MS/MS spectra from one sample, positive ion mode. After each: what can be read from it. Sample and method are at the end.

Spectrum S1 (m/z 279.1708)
86.0971,"100"[C5H12N+ loss of C10H11NO3]  120.0812,"20"[C8H10N+ loss of C7H13NO3]  166.0866,"14"[C9H12NO2+ loss of C6H11NO]  279.1711,"8"[C15H23N2O3+ (precursor)]
Call: Likely H-Leu-Phe-OH, CC(C)CC(N)C(=O)NC(Cc1ccccc1)C(=O)O or a close isomer (C15H22N2O3, [M+H]+). Class: Carboxylic acids and derivatives. Confidence 0.75. tR 227 s.
Possible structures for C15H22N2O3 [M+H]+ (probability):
  H-Leu-Phe-OH, CC(C)CC(N)C(=O)NC(Cc1ccccc1)C(=O)O 0.28
  H-Ile-Phe, CCC(C)C(N)C(=O)NC(Cc1ccccc1)C(=O)O 0.06
  not listed 0.66

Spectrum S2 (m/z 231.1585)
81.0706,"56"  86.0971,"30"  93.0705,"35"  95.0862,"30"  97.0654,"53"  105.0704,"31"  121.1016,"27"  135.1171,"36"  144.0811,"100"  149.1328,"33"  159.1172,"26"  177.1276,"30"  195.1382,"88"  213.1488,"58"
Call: Mass differences fit H2O to 213.1488, 2 H2O to 195.1382, 3 H2O to 177.1276. Low-mass fragments fit 97.0654 C6H9O+, 95.0862 C7H11+, 86.0971 C5H12N+, 81.0706 C6H9+. Often a marker: 86.0971 (leucine or isoleucine immonium); isomers are possible. tR 233 s.

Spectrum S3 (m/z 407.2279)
84.0815,"7"[C5H10N+]  86.0971,"7"[C5H12N+]  116.0711,"6"[C5H10NO2+]  129.1025,"7"[C6H13N2O+]  150.0918,"5"[C9H12NO+]  197.0901,"4"[C7H14N2NaO3+]  211.1059,"6"[C8H16N2NaO3+ loss of C10H16N2O2]  264.1710,"10"[C14H22N3O2+ loss of C4H10NNaO3]  275.1362,"7"  283.1662,"5"[C14H23N2O4+ loss of C4H9N2NaO]  308.1584,"23"[C13H23N3NaO4+ loss of C5H9NO]  310.1736,"12"[C13H25N3NaO4+ loss of C5H7NO]  323.1966,"4"  407.2285,"100"[C18H32N4NaO5+ (precursor)]
Call: Ion formula probably C18H32N4NaO5+. Confidence 0.54. tR 222 s.

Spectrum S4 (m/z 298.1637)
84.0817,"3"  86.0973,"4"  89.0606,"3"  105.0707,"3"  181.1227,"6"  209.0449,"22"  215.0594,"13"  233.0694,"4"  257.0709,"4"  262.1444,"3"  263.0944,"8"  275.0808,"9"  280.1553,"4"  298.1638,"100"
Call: Low-mass fragments fit 105.0707 C8H9+, 89.0606 C4H9O2+, 86.0973 C5H12N+, 84.0817 C5H10N+. Often a marker: 86.0973 (leucine or isoleucine immonium); isomers are possible. tR 229 s.

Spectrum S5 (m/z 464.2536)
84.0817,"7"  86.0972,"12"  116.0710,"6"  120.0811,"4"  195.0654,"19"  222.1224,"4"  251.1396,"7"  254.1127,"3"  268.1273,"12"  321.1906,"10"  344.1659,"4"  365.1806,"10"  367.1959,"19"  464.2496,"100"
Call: Low-mass fragments fit 120.0811 C8H10N+, 116.0710 C5H10NO2+, 86.0972 C5H12N+, 84.0817 C5H10N+. Often a marker: 120.0811 (phenylalanine immonium), 86.0972 (leucine or isoleucine immonium), 84.0817 (lysine or pipecolate immonium); isomers are possible. tR 214 s.

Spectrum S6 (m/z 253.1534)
81.0706,"5"[C6H9+ loss of C5H13N2NaO3]  95.0862,"7"[C7H11+ loss of C4H11N2NaO3]  105.0705,"3"[C8H9+ loss of C3H13N2NaO3]  107.0861,"3"[C8H11+ loss of C3H11N2NaO3]  109.1018,"5"[C8H13+ loss of C3H9N2NaO3]  136.0758,"3"[C8H10NO+ loss of C3H12NNaO2]  140.0686,"10"[C5H11NNaO2+ loss of C6H11NO]  154.0842,"13"[C6H13NNaO2+ loss of C5H9NO]  211.1162,"3"  223.1689,"3"  235.0939,"3"  235.1460,"3"  235.1713,"6"  253.1541,"100"[C11H22N2NaO3+ (precursor)]
Call: Likely H-Ile-Val-OH, CCC(C)C(N)C(=O)NC(C(=O)O)C(C)C or a close isomer (C11H22N2O3, [M+Na]+). Class: Carboxylic acids and derivatives. Another ion of the same compound would help confirm this. Confidence 0.74. tR 218 s.

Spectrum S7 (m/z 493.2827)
98.0970,"8"[C6H12N+]  112.1125,"5"[C7H14N+]  119.0495,"9"[C8H7O+]  120.0574,"6"[C8H8O+•]  155.1181,"18"[C8H15N2O+]  214.1917,"5"[C11H24N3O+]  229.2026,"9"[C11H25N4O+]  251.0705,"13"[C16H11O3+]  265.0862,"33"[C17H13O3+]  322.1441,"5"[C20H20NO3+ loss of C8H17N3O]  450.2395,"6"[C26H32N3O4+ loss of C2H5N]  464.2551,"8"[C27H34N3O4+ loss of CH3N]  476.2552,"5"[C28H34N3O4+ loss of NH3]  493.2818,"100"[C28H37N4O4+ (precursor)]
Call: [M+H]+ of C28H36N4O4; a weak lead is O=C1C2c3cc(ccc3OC2c2ccc(O)cc2)C2CC(O)=NCCCN1CCCCNCCCN2 or something close to it. Class: 2-arylbenzofuran flavonoids. Confidence 0.52. tR 220 s.
Possible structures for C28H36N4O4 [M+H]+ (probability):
  O=C1C2c3cc(ccc3OC2c2ccc(O)cc2)C2CC(O)=NCCCN1CCCCNCCCN2 0.35
  O=C1CC2NCCCNCCCCN(CCCN1)C(=O)C=Cc1ccc(O)c(c1)Oc1ccc2cc1 0.12
  O=C1CC2NCCCNCCCCN(CCCN1)C(=O)C1c3c(cccc32)OC1c1ccc(O)cc1 0.11
  O=C1CC2NCCCCNCCCN(CCCN1)C(=O)C1c3cc2ccc3OC1c1ccc(O)cc1 0.06
  not listed 0.36

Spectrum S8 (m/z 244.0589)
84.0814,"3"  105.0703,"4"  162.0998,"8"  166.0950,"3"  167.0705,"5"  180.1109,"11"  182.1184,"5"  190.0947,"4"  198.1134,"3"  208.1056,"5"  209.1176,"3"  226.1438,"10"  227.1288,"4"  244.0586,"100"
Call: Ion formula probably C11H11NNaO4+. Another ion of the same compound would help confirm this. tR 231 s.

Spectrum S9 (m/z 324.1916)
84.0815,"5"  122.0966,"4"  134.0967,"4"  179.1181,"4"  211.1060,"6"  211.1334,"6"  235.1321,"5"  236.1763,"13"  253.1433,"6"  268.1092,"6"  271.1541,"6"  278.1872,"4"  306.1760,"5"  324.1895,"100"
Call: Mass differences fit CH2O2 to 278.1872. Low-mass fragments fit 134.0967 C9H12N+, 122.0966 C8H12N+, 84.0815 C5H10N+. Often a marker: 84.0815 (lysine or pipecolate immonium); isomers are possible. tR 231 s.

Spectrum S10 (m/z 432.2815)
87.0447,"5"[C4H7O2+]  89.0604,"100"[C4H9O2+ (*CCOCCO)]  131.0706,"2"  133.0862,"71"[C6H13O3+ (*CCOCCOCCO)]  177.1124,"21"[C8H17O4+ (*CCOCCOCCOCCO)]  221.1386,"4"  327.2018,"2"  371.2279,"3"  415.2543,"23"[C18H39O10+ loss of NH3]
Call: [M+NH4]+ of C18H38O10, probably Nonaethylene glycol, OCCOCCOCCOCCOCCOCCOCCOCCOCCO. Class: Organooxygen compounds. Confidence 0.88. tR 215 s.
Possible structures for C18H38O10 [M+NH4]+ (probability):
  Nonaethylene glycol, OCCOCCOCCOCCOCCOCCOCCOCCOCCO 0.88
  not listed 0.12

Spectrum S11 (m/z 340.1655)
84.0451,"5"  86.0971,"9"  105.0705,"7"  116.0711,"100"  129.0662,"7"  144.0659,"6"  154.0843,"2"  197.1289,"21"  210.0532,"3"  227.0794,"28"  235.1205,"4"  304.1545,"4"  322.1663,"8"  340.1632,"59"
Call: Candidate ion formulas, none certain: C19H22N3O3+ (64% of fragment height). The first would be C19H21N3O3 as [M+H]+. If C19H22N3O3+: fragments: 197.1289 C10H17N2O2+, 144.0659 C6H10NO3+, 129.0662 C5H9N2O2+, 116.0711 C5H10NO2+, 105.0705 C8H9+, 86.0971 C5H12N+, 84.0451 C4H6NO+. tR 226 s.

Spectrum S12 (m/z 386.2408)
84.0817,"6"  86.0972,"25"  87.0448,"25"[C4H7O2+]  89.0604,"100"[C4H9O2+]  113.0602,"37"[C6H9O2+]  116.0711,"23"  133.0863,"56"[C6H13O3+]  136.0759,"12"  146.0604,"7"  177.1126,"39"[C8H17O4+]  268.1913,"6"[C15H26NO3+ loss of CH10O6]  296.1671,"7"  351.2019,"32"[C16H31O8+ loss of H2O + NH3]  354.2754,"9"
Call: Ion formula probably C16H36NO9+. A better scan would help confirm this. Confidence 0.82. tR 223 s.

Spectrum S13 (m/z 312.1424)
85.0292,"1"[C4H5O2+]  86.0971,"1"[C5H12N+]  103.0396,"16"[C4H7O3+]  169.0766,"1"  249.1095,"1"[C12H18NaO4+ loss of CH5NO2]  266.1364,"3"[C12H21NNaO4+ loss of CH2O2]  266.1756,"1"  267.1205,"2"[C12H20NaO5+ loss of CH3NO]  271.1516,"1"  276.1603,"1"  284.1469,"5"[C12H23NNaO5+ loss of CO]  294.1322,"4"[C13H21NNaO5+ loss of H2O]  294.1685,"5"  312.1422,"100"[C13H23NNaO6+ (precursor)]
Call: Ion formula probably C13H23NNaO6+. Another ion of the same compound would help confirm this. Confidence 0.76. tR 233 s.

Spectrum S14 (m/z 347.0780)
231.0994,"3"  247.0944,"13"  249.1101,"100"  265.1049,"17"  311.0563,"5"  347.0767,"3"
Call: Unknown. tR 226 s.

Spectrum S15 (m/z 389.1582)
84.0815,"24"[C5H10N+]  86.0972,"66"[C5H12N+]  116.0711,"21"[C5H10NO2+]  178.0501,"17"[C9H8NO3+]  194.0452,"38"[C9H8NO4+ loss of C7H17NO5]  196.0609,"25"[C9H10NO4+ loss of C7H15NO5]  211.0715,"17"[C9H11N2O4+ loss of C7H14O5]  212.0558,"68"[C9H10NO5+ loss of C7H15NO4]  229.0828,"22"[C9H13N2O5+ loss of C7H12O4]  257.0774,"100"[C10H13N2O6+ loss of C6H12O3]  258.0621,"16"[C10H12NO7+ loss of C6H13NO2]  272.1762,"19"  299.1241,"21"[C13H19N2O6+ loss of C3H6O3]  343.1514,"27"[C15H23N2O7+ loss of CH2O2]
Call: Ion formula probably C16H25N2O9+. Confidence 0.70. tR 225 s.

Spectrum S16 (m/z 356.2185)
84.0451,"20"[C4H6NO+]  112.1126,"18"[C7H14N+]  116.0711,"100"[C5H10NO2+]  140.1073,"21"[C8H14NO+]  156.1386,"13"[C9H18NO+]  169.1339,"50"[C9H17N2O+ loss of C8H13NO4]  173.0924,"96"[C7H13N2O3+ loss of C10H17NO2]  179.0819,"9"[C9H11N2O2+ loss of C8H19NO3]  197.1288,"46"[C10H17N2O2+ loss of C7H13NO3]  213.1601,"36"[C11H21N2O2+ loss of C6H9NO3]  241.1551,"42"[C12H21N2O3+ loss of C5H9NO2]  255.1707,"70"[C13H23N2O3+ loss of C4H7NO2]  312.1922,"28"[C15H26N3O4+ loss of C2H4O]  356.2170,"29"[C17H30N3O5+ (precursor)]
Call: Ion formula probably C17H30N3O5+. Confidence 0.54. tR 218 s.

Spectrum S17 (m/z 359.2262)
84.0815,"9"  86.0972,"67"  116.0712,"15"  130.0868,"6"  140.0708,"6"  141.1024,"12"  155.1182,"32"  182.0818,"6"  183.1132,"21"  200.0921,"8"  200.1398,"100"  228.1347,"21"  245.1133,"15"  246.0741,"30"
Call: Low-mass fragments fit 130.0868 C6H12NO2+, 116.0712 C5H10NO2+, 86.0972 C5H12N+, 84.0815 C5H10N+. Often a marker: 86.0972 (leucine or isoleucine immonium); isomers are possible. tR 217 s.

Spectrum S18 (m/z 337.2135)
105.0705,"4"[C8H9+]  126.1281,"2"  144.1022,"3"  144.1386,"31"[C8H18NO+ loss of C10H11NO3]  160.1124,"26"[C11H14N+ loss of C7H15NO4]  178.1229,"100"[C11H16NO+ loss of C7H13NO3]  319.1892,"3"  337.2145,"29"[C18H29N2O4+ (precursor)]
Call: C18H29N2O4+; most likely C18H28N2O4 as [M+H]+. No structure assigned. Confidence 0.82. tR 222 s.

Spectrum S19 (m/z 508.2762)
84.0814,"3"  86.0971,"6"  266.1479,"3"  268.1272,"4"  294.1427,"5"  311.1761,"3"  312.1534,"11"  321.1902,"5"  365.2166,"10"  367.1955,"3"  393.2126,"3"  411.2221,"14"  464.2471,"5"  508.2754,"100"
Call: Low-mass fragments fit 86.0971 C5H12N+, 84.0814 C5H10N+. Often a marker: 86.0971 (leucine or isoleucine immonium), 84.0814 (lysine or pipecolate immonium); isomers are possible. tR 231 s.

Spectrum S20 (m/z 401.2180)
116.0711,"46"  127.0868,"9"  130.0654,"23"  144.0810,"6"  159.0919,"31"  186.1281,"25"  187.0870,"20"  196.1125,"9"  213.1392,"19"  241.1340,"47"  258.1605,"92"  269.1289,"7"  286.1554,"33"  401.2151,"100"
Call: Low-mass fragments fit 159.0919 C10H11N2+, 144.0810 C10H10N+, 130.0654 C9H8N+, 116.0711 C5H10NO2+. Often a marker: 159.0919 (tryptophan immonium), 130.0654 (indole methylene); isomers are possible. Candidate ion formulas, none certain: C21H29N4O4+ (100% of fragment height). tR 232 s.

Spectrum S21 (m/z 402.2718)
84.0815,"11"  86.0971,"20"  87.0447,"13"[C4H7O2+]  89.0604,"100"[C4H9O2+]  116.0713,"10"  120.0812,"6"  121.0652,"20"[C8H9O+]  130.0865,"12"  133.0863,"68"[C6H13O3+]  177.1126,"17"[C8H17O4+]  237.1601,"34"  327.2003,"6"  384.1957,"8"  385.2440,"12"[C17H37O9+ loss of NH3]
Call: C17H40NO9+; most likely C17H36O9 as [M+NH4]+. No structure assigned. A better scan would help confirm this. Confidence 0.77. tR 222 s.
Possible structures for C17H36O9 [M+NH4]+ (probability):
  COCCOCCOCCOCCOCCOCCOCCOCCO 0.17
  OCCOCCOCCOCCCOCCOCCOCCOCCO (in silico) 0.04
  not listed 0.79

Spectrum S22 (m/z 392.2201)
86.0608,"4"[C4H8NO+]  86.0972,"14"[C5H12N+]  88.0764,"31"[C4H10NO+]  98.0971,"40"[C6H12N+]  120.0812,"9"[C8H10N+]  142.1231,"5"[C8H16NO+]  149.0237,"12"[C8H5O3+]  150.0270,"5"  155.1182,"9"[C8H15N2O+]  166.0866,"8"[C9H12NO2+]  171.1495,"17"[C9H19N2O+]  199.1445,"100"[C10H19N2O2+ loss of C10H11NO3]  227.1394,"21"[C11H19N2O3+ loss of C9H11NO2]  392.2184,"5"[C20H30N3O5+ (precursor)]
Call: Ion formula probably C20H30N3O5+. Confidence 0.62. tR 230 s.

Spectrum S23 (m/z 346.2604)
86.0971,"9"[C5H12N+]  95.0863,"3"[C7H11+]  101.0716,"3"  111.0557,"4"  132.1023,"5"[C6H14NO2+]  153.0661,"3"  187.1445,"31"  215.1396,"7"  292.2274,"9"[C18H30NO2+ loss of 3 H2O]  310.2379,"20"[C18H32NO3+ loss of 2 H2O]  311.1028,"3"  328.2117,"4"  328.2487,"14"[C18H34NO4+ loss of H2O]  346.2592,"100"[C18H36NO5+ (precursor)]
Call: C18H36NO5+; most likely C18H35NO5 as [M+H]+. No structure assigned. Confidence 0.89. tR 232 s.
Possible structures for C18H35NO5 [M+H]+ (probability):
  CC1NC(CCC(O)CCCCCCC(O)CC(=O)O)CCC1O 0.23
  CC1CNC(C)C(O)C(C)(O)COC(=O)C(C)CCCC(C)(O)C1 0.05
  not listed 0.72

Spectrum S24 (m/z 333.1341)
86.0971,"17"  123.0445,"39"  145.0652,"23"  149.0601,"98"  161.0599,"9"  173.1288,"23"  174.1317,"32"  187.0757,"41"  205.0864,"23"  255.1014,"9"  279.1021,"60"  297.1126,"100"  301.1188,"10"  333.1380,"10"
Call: Mass differences fit 2 H2O to 297.1126, 3 H2O to 279.1021, C6H10O4 to 187.0757. Low-mass fragments fit 123.0445 C7H7O2+, 86.0971 C5H12N+. Often a marker: 86.0971 (leucine or isoleucine immonium); isomers are possible. Candidate ion formulas, none certain: C10H27N2O6P2+ (82% of fragment height). tR 226 s.

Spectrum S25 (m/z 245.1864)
86.0971,"66"[C5H12N+ loss of C7H13NO3]  105.0705,"8"[C8H9+ loss of C4H16N2O3]  107.0497,"5"[C7H7O+ loss of C5H18N2O2]  145.1015,"6"[C11H13+ loss of CH12N2O3]  146.1178,"100"[C7H16NO2+ loss of C5H9NO]  163.1121,"4"[C11H15O+ loss of CH10N2O2]  173.0964,"7"  185.1652,"6"[C10H21N2O+ loss of C2H4O2]  191.1070,"22"  209.1176,"11"  216.1022,"7"  227.1280,"4"  228.1024,"11"  245.1864,"14"[C12H25N2O3+ (precursor)]
Call: C12H25N2O3+; most likely C12H24N2O3 as [M+H]+. No structure assigned. Class: Carboxylic acids and derivatives. Confidence 0.83. tR 219 s.

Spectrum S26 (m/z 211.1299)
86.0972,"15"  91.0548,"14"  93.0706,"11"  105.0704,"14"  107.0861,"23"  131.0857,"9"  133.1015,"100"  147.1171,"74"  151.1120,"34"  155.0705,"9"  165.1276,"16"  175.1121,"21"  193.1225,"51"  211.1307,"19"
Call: No confident match or formula. tR 218 s.

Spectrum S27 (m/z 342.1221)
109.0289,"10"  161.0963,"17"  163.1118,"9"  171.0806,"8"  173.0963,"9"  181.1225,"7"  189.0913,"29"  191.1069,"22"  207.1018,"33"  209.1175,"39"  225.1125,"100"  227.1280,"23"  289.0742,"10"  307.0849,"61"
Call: Ion formula probably C12H24NO8S+. Much of the strong signal is not assigned to this ion. tR 226 s.

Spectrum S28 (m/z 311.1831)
101.0602,"1"[C5H9O2+]  263.1619,"8"[C14H24NaO3+ loss of CH4O2]  270.1012,"1"  270.1306,"1"  293.1375,"1"  293.1721,"16"[C15H26NaO4+ loss of H2O]  311.1828,"100"[C15H28NaO5+ (precursor)]
Call: Ion formula probably C15H28NaO5+. Confidence 0.78. tR 215 s.

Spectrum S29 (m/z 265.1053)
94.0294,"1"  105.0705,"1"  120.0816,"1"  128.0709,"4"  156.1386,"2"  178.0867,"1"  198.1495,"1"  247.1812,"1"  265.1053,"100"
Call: Low-mass fragments fit 120.0816 C8H10N+, 105.0705 C8H9+, 94.0294 C5H4NO+. Often a marker: 120.0816 (phenylalanine immonium); isomers are possible. tR 227 s.

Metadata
Species: Mus musculus
Instrument: Q Exactive
Preparation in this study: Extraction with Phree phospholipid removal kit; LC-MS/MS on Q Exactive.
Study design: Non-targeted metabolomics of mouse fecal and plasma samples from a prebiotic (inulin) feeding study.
Run details: extract: Phree phospholipid removal kit; treatment: inulin prebiotic; material: feces
Project: Plasma and Fecal Samples
Keywords: metabolomics, plasma
